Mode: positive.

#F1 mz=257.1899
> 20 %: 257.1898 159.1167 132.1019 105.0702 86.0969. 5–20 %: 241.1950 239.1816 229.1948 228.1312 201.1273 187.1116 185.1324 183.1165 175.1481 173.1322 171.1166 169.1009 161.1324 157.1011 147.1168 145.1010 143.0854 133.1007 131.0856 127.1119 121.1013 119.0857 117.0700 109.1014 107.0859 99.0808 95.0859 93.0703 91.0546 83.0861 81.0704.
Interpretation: Neutral losses: CO to 229.1948, C4H8 to 201.1273. Small ions: 173.1322 C13H17+, 159.1167 C12H15+, 147.1168 C11H15+, 145.1010 C11H13+, 131.0856 C10H11+, 109.1014 C8H13+, 105.0702 C8H9+, 95.0859 C7H11+. Retention 277 s.

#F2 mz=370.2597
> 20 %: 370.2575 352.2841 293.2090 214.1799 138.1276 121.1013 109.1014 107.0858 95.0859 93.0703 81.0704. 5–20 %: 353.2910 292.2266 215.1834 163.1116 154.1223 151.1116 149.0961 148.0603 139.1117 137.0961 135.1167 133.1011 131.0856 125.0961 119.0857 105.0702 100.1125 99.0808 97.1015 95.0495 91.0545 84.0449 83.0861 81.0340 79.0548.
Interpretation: Best ion formula, uncertain: C20H36NO5+. A better scan would help confirm this. (p = 0.68). Retention 278 s.

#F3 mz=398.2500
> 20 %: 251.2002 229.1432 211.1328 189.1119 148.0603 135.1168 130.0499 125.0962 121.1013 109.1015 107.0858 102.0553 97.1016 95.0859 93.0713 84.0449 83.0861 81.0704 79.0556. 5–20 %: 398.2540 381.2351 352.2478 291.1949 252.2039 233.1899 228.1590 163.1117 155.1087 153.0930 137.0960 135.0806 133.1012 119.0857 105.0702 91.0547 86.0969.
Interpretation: Small ions: 130.0499 C5H8NO3+, 109.1015 C8H13+, 107.0858 C8H11+, 102.0553 C4H8NO2+, 97.1016 C7H13+, 95.0859 C7H11+, 84.0449 C4H6NO+, 81.0704 C6H9+. Retention 278 s.

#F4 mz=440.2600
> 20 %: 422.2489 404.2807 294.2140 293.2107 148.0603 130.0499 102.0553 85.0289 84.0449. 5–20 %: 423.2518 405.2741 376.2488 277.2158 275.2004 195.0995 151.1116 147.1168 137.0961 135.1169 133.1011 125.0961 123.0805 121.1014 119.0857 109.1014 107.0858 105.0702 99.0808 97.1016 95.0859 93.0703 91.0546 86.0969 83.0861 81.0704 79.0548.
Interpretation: Candidate ion formulas, none certain: C21H39NNaO7+ (81% of fragment height). Small ions: 130.0499 C5H8NO3+, 109.1014 C8H13+, 102.0553 C4H8NO2+, 95.0859 C7H11+, 85.0289 C4H5O2+, 84.0449 C4H6NO+, 83.0861 C6H11+, 81.0704 C6H9+. Retention 279 s.

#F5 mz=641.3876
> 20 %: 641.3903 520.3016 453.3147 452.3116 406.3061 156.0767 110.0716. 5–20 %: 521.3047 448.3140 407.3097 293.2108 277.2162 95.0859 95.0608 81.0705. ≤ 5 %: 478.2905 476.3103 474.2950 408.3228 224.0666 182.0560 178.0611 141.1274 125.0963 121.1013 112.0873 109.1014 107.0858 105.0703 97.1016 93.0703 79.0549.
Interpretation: Small ions: 156.0767 C6H10N3O2+, 110.0716 C5H8N3+, 95.0859 C7H11+, 95.0608 C5H7N2+, 81.0705 C6H9+. Retention 280 s.

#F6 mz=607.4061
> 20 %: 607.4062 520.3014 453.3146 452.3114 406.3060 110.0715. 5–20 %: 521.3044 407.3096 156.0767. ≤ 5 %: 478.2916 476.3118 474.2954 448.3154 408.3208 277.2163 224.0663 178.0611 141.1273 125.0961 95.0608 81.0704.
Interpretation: Small ions: 156.0767 C6H10N3O2+, 110.0715 C5H8N3+. Retention 280 s.

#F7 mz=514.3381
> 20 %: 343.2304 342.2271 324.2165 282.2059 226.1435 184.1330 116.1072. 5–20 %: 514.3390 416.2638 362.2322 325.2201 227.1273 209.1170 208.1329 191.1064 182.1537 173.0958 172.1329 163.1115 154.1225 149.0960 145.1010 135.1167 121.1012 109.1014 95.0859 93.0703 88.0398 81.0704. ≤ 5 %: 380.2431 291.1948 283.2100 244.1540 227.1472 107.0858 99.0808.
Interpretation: Candidate ion formulas, none certain: C27H48NO8+ (86% of fragment height). Small ions: 149.0960 C10H13O+, 145.1010 C11H13+, 116.1072 C6H14NO+, 109.1014 C8H13+, 95.0859 C7H11+, 93.0703 C7H9+, 88.0398 C3H6NO2+, 81.0704 C6H9+. Retention 281 s.

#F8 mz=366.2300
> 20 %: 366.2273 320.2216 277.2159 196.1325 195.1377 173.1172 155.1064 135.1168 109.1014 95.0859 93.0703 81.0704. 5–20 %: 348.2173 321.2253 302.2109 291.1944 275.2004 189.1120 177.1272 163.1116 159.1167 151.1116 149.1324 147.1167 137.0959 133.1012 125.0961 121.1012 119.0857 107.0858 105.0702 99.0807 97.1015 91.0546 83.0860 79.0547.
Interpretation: Small ions: 135.1168 C10H15+, 109.1014 C8H13+, 107.0858 C8H11+, 99.0807 C6H11O+, 95.0859 C7H11+, 93.0703 C7H9+, 81.0704 C6H9+, 79.0547 C6H7+. Retention 281 s.

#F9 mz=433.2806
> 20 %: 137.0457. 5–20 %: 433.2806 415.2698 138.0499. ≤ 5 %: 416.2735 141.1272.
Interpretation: Best ion formula, uncertain: C23H37N4O4+. (p = 0.61). Retention 282 s.

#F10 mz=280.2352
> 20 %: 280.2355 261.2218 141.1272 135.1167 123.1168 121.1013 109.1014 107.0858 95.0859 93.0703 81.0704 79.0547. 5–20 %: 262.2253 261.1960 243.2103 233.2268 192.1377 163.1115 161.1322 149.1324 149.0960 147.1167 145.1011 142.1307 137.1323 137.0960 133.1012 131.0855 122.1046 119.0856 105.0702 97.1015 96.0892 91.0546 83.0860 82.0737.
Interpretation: Composition C18H31O2+; not identified further. The selected precursor is its M+1 isotope peak. (p = 0.94). Retention 282 s.

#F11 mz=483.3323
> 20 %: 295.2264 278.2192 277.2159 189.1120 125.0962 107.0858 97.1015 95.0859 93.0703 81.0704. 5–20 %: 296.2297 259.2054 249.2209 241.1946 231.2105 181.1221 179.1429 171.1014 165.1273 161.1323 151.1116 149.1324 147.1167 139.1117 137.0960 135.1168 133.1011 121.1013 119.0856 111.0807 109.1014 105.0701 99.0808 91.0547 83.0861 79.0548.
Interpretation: Best ion formula, uncertain: C27H47O7+. This ion alone may not settle the call. (p = 0.62). Retention 282 s.

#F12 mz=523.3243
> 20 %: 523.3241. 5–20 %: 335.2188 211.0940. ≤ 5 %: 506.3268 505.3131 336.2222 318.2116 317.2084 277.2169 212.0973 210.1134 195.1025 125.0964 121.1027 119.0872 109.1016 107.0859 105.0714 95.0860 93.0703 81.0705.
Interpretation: Likely formula C27H48O8 ([M+Na]+, ion C27H48NaO8+). (p = 0.76). Retention 282 s.

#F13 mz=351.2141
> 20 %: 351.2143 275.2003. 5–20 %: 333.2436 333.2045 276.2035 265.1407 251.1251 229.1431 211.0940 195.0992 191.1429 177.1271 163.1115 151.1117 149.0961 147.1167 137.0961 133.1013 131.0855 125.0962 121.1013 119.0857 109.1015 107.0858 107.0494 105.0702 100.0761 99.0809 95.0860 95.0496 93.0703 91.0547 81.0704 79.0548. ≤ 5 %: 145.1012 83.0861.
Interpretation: Best ion formula, uncertain: C18H32NaO5+. This ion alone may not settle the call. (p = 0.75). Retention 282 s.

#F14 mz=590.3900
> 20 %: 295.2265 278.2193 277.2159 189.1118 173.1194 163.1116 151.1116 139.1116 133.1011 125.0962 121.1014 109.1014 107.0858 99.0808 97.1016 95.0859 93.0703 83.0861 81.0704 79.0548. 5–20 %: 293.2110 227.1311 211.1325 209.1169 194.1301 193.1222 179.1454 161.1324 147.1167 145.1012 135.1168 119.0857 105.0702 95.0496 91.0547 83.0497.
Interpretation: Candidate ion formulas, none certain: C30H56NO10+ (92% of fragment height). Small ions: 109.1014 C8H13+, 107.0858 C8H11+, 97.1016 C7H13+, 95.0859 C7H11+, 93.0703 C7H9+, 83.0861 C6H11+, 81.0704 C6H9+, 79.0548 C6H7+. Retention 283 s.

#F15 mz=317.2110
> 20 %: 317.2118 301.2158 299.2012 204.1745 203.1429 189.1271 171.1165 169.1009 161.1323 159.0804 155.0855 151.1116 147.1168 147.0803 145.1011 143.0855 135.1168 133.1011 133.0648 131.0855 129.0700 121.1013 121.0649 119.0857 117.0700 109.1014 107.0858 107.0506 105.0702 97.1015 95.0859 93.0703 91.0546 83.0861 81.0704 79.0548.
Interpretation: Composition C20H29O3+; not identified further. (p = 1.00). Retention 284 s.

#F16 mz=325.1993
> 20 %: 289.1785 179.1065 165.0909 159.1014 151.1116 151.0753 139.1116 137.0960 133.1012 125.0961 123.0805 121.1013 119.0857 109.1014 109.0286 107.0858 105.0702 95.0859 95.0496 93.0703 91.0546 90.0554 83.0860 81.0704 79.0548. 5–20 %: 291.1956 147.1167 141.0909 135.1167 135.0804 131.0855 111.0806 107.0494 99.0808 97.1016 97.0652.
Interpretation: Best ion formula, uncertain: C18H29O5+. This ion alone may not settle the call. (p = 0.82). Retention 285 s.

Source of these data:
Source given for the study: Homo sapiens
Acquired on: Q Exactive
Study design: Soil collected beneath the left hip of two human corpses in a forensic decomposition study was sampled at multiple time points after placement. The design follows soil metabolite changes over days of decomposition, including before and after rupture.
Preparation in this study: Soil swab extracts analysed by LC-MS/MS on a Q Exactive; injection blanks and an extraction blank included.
Treatment: corpse decomposition
Material: soil beneath corpse left hip
Setting: pine forest
Time: 14 days since placement
Health: post rupture
Dataset: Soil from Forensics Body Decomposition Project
Keywords: Corpse, Swab, Decomposition
